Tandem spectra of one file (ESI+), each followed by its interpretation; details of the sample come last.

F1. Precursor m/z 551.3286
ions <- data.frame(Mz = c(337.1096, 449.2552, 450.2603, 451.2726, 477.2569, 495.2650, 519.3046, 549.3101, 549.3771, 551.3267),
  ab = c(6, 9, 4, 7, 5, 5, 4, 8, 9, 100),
  label = c("C20H16FNO3+•", NA, NA, NA, "C29H34FN2O3+ loss of C4H10O", "C29H36FN2O4+ loss of C4H8", NA, NA, NA, "precursor"))
ID: C33H44FN2O4+; most likely C33H43FN2O4 as [M+H]+. No structure assigned. This scan alone may not settle the call. RT = 507 s.
Ranked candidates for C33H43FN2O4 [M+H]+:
Cc1nc2c(cc(C3CCC(C)(C)CC3)n2C)c(-c2cc(F)c3c(c2C)CCCO3)c1C(OC(C)(C)C)C(=O)O, p=27%
none of these, p=73%

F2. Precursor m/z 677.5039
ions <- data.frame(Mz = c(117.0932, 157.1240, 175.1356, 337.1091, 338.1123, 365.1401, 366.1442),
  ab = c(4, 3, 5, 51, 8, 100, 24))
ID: Ion formula probably C37H70N2NaO7+. This scan alone may not settle the call. RT = 544 s

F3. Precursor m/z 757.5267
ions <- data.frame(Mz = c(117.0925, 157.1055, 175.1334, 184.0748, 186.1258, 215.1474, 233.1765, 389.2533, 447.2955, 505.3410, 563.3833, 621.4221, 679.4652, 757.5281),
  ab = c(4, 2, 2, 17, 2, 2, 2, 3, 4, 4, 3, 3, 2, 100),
  label = c(NA, NA, "C9H19O3+", "C12H10NO+", "C11H17NNa+", NA, NA, NA, NA, NA, NA, NA, NA, "precursor"))
ID: Ion formula probably C42H75N2NaO6P+. Another ion of the same compound would help confirm this. RT = 565 s

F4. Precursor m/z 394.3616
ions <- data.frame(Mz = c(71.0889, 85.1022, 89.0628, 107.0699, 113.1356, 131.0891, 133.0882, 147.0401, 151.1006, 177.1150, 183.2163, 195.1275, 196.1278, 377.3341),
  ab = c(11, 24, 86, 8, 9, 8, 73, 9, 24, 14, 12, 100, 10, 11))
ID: Losses from the precursor: NH3 to 377.3341. Small ions: 107.0699 C4H11O3+. No confident formula. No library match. RT = 452 s

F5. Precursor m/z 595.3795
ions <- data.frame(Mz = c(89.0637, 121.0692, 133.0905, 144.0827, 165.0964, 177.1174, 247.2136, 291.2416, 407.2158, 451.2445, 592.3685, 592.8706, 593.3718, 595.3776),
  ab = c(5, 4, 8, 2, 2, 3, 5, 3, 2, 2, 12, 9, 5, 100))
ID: Ion formula probably C31H56NaO9+. This scan alone may not settle the call. RT = 422 s

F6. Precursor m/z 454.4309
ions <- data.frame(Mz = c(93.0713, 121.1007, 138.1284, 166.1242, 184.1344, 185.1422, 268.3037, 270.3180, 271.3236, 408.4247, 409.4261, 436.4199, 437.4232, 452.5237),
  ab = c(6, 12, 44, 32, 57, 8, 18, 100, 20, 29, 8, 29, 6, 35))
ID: Losses from the precursor: H2O to 436.4199, CH2O2 to 408.4247. Small ions: 138.1284 C9H16N+, 121.1007 C9H13+. No confident formula. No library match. RT = 554 s

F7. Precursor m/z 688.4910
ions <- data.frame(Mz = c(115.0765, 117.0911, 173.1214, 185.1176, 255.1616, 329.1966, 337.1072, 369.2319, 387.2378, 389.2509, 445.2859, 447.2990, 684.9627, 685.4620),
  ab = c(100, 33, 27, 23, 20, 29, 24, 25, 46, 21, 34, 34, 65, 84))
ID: Small ions: 117.0911 C6H13O2+. No confident formula. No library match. RT = 548 s

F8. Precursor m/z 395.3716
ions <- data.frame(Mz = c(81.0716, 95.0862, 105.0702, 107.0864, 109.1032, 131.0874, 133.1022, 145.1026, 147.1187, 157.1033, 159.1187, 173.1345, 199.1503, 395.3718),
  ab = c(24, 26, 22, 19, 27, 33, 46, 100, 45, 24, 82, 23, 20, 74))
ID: Small ions: 105.0702 C8H9+, 95.0862 C7H11+. No confident formula. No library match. RT = 555 s

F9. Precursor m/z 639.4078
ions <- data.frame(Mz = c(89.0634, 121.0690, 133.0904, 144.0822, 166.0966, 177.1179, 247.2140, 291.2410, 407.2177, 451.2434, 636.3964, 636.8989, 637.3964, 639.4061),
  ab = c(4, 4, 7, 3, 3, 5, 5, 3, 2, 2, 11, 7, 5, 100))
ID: The ion is C33H60NaO10+. This scan alone may not settle the call. RT = 423 s

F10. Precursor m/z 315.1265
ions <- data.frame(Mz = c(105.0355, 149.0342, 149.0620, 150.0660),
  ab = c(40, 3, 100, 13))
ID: Formula candidates: C16H19N4OS+ (86% of fragment height). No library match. RT = 512 s

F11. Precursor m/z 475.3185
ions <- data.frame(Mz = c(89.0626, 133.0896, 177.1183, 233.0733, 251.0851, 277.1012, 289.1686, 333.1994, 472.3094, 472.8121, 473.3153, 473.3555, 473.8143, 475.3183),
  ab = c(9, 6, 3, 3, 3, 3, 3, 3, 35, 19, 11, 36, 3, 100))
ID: Ion formula probably C27H43N2O5+. The call may need more than this one scan. Much of the strong signal is not assigned to this ion. RT = 434 s

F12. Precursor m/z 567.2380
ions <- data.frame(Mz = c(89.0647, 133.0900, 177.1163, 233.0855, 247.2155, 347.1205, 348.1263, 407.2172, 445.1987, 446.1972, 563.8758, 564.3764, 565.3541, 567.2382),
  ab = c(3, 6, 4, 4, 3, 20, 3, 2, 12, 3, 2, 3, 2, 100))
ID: Formula candidates: C31H34F3N4OS+ (79% of fragment height). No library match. RT = 425 s

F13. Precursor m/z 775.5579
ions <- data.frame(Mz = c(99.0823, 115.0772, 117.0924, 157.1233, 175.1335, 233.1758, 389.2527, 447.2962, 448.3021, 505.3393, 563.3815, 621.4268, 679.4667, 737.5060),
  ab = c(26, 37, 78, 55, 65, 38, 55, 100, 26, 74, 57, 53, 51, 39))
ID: No confident formula. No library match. RT = 577 s

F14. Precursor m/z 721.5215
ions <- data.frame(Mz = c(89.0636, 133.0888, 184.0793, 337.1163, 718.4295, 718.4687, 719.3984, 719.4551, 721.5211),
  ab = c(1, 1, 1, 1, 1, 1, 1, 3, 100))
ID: Ion formula probably C40H74NaO9+. Another ion of the same compound would help confirm this. RT = 468 s

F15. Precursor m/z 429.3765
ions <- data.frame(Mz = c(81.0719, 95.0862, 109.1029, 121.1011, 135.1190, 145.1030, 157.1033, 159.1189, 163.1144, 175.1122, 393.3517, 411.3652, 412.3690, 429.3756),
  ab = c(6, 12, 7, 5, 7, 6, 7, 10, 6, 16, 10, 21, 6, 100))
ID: Losses from the precursor: H2O to 411.3652. Small ions: 121.1011 C9H13+, 95.0862 C7H11+. Formula candidates: C26H53O2S+ (45% of fragment height). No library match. RT = 565 s

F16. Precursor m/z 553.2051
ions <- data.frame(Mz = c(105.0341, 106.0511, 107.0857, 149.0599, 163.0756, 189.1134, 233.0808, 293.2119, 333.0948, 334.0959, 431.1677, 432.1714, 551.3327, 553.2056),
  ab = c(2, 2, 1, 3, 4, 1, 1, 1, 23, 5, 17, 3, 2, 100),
  label = c("C7H5O+", NA, "C8H11+", "C9H9O2+", "C10H11O2+", NA, "C13H13O4+", "C18H29O3+", NA, NA, NA, NA, NA, "precursor"))
ID: C28H34NaO10+; most likely C28H34O10 as [M+Na]+. No structure assigned. RT = 408 s.
Ranked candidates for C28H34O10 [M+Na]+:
bis[2-(2-benzoyloxyethoxy)ethyl] hexanedioate, O=C(CCCCC(=O)OCCOCCOC(=O)c1ccccc1)OCCOCCOC(=O)c1ccccc1, p=7%
O=C(CCC(=O)OCCOCCOC(=O)c1ccccc1)OCCCOCCCOC(=O)c1ccccc1 (in silico), p=4%
none of these, p=89%

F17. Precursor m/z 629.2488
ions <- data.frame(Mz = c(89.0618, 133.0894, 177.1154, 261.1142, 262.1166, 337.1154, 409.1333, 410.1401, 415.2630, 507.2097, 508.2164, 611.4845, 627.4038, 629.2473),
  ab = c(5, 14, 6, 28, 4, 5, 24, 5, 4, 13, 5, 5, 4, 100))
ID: No confident formula. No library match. RT = 467 s

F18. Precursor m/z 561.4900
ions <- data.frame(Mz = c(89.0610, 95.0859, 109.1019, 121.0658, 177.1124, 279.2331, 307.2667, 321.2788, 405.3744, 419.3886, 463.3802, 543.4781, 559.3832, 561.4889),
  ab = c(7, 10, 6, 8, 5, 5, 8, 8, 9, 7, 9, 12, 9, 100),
  label = c(NA, "C7H11+", "C8H13+", NA, NA, "C18H31O2+", NA, "C21H37O2+", "C27H49O2+", "C28H51O2+", "C29H51O4+ loss of C7H14", "C36H63O3+ loss of H2O", NA, "precursor"))
ID: Ion formula probably C36H65O4+. This scan alone may not settle the call. RT = 411 s

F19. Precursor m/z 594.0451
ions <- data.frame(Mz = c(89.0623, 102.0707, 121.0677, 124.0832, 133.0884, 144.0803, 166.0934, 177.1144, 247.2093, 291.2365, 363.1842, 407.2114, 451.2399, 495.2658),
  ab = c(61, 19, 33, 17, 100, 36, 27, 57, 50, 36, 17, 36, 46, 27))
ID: Small ions: 144.0803 C10H10N+. No confident formula. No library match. RT = 414 s

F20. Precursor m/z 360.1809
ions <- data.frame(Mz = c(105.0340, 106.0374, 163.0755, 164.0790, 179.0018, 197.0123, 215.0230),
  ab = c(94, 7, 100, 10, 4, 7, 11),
  label = c("C7H5O+", NA, "C10H11O2+", NA, NA, NA, NA))
ID: [M+NH4]+ of C20H22O5; best candidate, uncertain: Di(propylene glycol) dibenzoate, CC(COCC(C)OC(=O)c1ccccc1)OC(=O)c1ccccc1. RT = 404 s.
Ranked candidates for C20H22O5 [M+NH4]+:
Di(propylene glycol) dibenzoate, CC(COCC(C)OC(=O)c1ccccc1)OC(=O)c1ccccc1, p=62%
2-(2-benzoyloxypropoxy)propyl benzoate, CC(COC(=O)c1ccccc1)OCC(C)OC(=O)c1ccccc1, p=14%
2-(1-benzoyloxypropan-2-yloxy)propyl benzoate, CC(COC(=O)c1ccccc1)OC(C)COC(=O)c1ccccc1, p=6%
3-(3-benzoyloxypropoxy)propyl benzoate, O=C(OCCCOCCCOC(=O)c1ccccc1)c1ccccc1, p=4%
none of these, p=14%

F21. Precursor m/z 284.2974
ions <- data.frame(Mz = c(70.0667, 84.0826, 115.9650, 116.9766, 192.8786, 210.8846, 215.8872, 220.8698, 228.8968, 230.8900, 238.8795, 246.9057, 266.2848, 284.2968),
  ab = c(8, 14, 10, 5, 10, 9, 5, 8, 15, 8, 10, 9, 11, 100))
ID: Reads as inorganic or metal-containing ion. This scan alone may not settle the call. RT = 557 s

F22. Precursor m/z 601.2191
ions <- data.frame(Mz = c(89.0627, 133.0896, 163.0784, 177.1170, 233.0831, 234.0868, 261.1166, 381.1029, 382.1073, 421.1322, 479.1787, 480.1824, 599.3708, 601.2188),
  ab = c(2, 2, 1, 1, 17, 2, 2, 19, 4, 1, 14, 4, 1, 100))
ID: No confident formula. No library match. RT = 433 s

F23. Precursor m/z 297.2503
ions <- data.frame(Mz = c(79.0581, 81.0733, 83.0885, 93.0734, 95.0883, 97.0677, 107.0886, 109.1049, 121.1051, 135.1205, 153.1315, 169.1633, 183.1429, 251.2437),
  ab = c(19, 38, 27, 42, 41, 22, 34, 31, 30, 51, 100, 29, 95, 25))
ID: Losses from the precursor: CH2O2 to 251.2437. No confident formula. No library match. RT = 427 s

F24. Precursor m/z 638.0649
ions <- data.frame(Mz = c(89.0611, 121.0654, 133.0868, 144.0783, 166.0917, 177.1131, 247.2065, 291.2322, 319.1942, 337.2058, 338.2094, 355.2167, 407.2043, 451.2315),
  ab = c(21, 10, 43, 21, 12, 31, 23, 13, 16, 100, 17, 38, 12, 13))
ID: Small ions: 133.0868 C6H13O3+, 121.0654 C8H9O+. Possible markers: 133.0868 (polyethylene glycol unit). No confident formula. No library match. RT = 413 s

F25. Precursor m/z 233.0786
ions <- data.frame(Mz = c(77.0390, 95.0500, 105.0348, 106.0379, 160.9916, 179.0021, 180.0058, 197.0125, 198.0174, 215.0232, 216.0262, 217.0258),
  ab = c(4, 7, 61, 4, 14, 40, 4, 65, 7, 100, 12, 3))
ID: The ion is C11H14NaO4+. Another ion of the same compound would help confirm this. Much of the strong signal is not assigned to this ion. RT = 404 s

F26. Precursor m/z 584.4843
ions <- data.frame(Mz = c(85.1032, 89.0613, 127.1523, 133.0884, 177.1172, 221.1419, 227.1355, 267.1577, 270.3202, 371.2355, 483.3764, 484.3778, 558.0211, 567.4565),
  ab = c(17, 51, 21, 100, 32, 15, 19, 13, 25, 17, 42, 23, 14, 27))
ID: Losses from the precursor: NH3 to 567.4565. No confident formula. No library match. RT = 471 s

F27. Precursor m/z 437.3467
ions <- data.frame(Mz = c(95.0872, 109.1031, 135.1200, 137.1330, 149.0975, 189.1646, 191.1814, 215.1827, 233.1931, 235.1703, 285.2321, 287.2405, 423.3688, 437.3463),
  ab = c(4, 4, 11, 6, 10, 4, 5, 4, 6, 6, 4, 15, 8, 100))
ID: Small ions: 137.1330 C10H17+. No confident formula. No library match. RT = 536 s

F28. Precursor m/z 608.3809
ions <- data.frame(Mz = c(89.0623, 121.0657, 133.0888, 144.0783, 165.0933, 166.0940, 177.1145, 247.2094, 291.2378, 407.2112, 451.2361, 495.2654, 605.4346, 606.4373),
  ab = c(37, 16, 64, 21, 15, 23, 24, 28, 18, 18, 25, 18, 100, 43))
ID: Ion formula probably C26H58NO14+. This scan alone may not settle the call. RT = 414 s

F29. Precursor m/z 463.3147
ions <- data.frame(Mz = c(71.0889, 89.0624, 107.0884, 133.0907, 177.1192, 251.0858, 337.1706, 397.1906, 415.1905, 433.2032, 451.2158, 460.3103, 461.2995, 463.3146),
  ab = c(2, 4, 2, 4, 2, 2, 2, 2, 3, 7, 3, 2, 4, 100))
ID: Ion formula probably C24H44N2NaO5+. Another ion of the same compound would help confirm this. RT = 432 s

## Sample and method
Source: Homo sapiens
Acquired on: maXis
Preparation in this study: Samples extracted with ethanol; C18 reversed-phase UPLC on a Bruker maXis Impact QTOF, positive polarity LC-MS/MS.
Clinical group: healthy late preterm infant
Material: feces
Method: C18 RP-UPLC maXis Impact positive mode
Accession: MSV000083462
